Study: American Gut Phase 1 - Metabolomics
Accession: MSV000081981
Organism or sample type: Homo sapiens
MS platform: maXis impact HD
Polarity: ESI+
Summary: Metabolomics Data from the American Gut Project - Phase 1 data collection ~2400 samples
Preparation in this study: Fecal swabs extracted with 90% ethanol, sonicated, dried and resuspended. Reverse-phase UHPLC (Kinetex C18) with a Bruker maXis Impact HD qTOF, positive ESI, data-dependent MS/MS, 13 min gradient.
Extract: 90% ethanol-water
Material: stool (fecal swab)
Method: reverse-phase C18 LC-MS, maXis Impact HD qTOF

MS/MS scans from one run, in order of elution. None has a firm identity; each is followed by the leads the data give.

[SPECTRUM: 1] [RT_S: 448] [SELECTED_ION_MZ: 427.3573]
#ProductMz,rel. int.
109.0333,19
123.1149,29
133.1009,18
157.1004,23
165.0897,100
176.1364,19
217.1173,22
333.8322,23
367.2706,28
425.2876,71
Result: Fragments with one fitting formula: 157.1004 C12H13+, 133.1009 C10H13+.

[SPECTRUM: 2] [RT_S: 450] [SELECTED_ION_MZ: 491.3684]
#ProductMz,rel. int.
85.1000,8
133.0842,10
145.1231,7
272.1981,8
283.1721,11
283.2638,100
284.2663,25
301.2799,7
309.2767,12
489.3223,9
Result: Fragments with one fitting formula: 85.1000 C6H13+.

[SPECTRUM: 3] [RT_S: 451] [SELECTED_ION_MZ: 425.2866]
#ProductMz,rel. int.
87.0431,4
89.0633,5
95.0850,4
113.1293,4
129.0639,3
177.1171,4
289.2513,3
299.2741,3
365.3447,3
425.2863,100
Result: Ion formula probably C22H42NaO6+.

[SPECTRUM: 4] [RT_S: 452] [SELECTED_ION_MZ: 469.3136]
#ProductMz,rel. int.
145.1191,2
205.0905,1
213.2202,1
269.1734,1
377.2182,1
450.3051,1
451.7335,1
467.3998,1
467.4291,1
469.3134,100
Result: Ion formula probably C24H46NaO7+. Another ion of the same compound would help confirm this.

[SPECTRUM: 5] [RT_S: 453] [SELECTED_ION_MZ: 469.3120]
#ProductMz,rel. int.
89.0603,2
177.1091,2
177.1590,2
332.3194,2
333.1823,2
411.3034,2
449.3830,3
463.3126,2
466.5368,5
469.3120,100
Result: Ion formula probably C24H46NaO7+. Another ion of the same compound would help confirm this.

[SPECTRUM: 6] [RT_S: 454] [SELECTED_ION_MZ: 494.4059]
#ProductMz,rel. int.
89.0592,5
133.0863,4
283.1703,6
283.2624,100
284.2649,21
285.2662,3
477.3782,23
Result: Ion formula C26H56NO7+; adduct and structure open. Some main peaks are unassigned, so the spectrum may be mixed.

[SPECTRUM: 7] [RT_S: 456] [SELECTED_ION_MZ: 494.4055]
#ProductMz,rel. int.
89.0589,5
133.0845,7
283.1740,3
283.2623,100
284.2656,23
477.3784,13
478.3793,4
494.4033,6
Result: Ion formula C26H56NO7+; adduct and structure open. Some main peaks are unassigned, so the spectrum may be mixed.

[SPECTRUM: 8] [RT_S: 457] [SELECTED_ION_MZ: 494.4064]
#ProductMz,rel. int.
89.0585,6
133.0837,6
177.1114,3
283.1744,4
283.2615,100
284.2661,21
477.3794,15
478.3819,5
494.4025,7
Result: Ion formula C26H56NO7+; adduct and structure open. Some main peaks are unassigned, so the spectrum may be mixed.

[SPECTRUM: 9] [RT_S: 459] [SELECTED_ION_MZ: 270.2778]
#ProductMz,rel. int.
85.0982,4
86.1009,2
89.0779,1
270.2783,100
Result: Ion formula probably C17H36NO+. This scan alone may not settle the call.

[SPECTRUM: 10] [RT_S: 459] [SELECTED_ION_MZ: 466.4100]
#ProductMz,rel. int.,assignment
83.0859,4,
89.0578,24,
133.0857,15,
151.0977,4,
177.1100,6,
239.1452,22,
299.2921,4,
405.3608,4,
449.3819,100,C25H53O6+ (loss of NH3)
450.3846,19,
Result: Ion formula probably C25H56NO6+. Another ion of the same compound would help confirm this.

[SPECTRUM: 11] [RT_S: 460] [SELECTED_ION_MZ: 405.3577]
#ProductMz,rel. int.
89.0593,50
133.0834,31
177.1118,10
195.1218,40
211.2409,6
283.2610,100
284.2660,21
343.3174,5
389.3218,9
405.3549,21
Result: Ion formula probably C23H49O5+. This scan alone may not settle the call. Some main peaks are unassigned, so the spectrum may be mixed.

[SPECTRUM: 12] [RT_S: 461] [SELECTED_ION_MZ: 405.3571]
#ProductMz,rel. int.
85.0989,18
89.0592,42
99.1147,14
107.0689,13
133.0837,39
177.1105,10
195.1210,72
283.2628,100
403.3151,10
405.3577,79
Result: Ion formula probably C23H49O5+. This scan alone may not settle the call.

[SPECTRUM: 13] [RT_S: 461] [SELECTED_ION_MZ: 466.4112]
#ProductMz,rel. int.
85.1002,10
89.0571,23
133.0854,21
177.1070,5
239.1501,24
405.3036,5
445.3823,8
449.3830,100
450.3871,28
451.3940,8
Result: Precursor loses NH3 to 449.3830. Fragments with one fitting formula: 85.1002 C6H13+.

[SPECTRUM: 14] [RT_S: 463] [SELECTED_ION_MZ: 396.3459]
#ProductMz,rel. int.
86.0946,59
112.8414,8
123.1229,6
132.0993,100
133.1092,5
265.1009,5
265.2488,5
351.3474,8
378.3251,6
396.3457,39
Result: Ion formula C24H46NO3+; adduct and structure open. This scan alone may not settle the call. Some main peaks are unassigned, so the spectrum may be mixed.

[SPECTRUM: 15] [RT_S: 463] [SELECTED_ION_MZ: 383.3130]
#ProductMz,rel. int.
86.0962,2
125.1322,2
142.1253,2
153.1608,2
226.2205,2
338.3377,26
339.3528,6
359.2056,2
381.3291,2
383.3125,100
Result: Ion formula probably C21H44NaO4+. Another ion of the same compound would help confirm this.
